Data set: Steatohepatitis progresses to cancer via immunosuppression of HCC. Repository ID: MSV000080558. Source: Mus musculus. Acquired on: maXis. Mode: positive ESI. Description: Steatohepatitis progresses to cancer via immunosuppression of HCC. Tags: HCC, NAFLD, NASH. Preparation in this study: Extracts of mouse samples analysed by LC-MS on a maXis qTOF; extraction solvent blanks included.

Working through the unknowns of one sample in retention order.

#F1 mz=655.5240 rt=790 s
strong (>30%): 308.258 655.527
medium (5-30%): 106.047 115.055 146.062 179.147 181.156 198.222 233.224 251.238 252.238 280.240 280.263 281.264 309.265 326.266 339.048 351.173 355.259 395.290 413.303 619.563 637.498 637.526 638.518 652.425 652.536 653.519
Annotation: Fragments with one fitting formula: 106.047 C3H8NO3+.

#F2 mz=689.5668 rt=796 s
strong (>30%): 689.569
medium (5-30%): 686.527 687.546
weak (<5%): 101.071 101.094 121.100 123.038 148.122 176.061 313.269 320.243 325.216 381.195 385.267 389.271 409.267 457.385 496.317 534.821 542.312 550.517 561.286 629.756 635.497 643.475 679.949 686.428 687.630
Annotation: Fragments with one fitting formula: 121.100 C9H13+, 101.071 C4H9N2O+.

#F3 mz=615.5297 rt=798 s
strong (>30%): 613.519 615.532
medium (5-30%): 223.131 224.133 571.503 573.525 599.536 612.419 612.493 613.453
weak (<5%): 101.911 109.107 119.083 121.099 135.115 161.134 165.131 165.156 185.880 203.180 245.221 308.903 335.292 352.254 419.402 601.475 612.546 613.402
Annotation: Tentative composition C38H72NaO4+. A better scan would help confirm this.
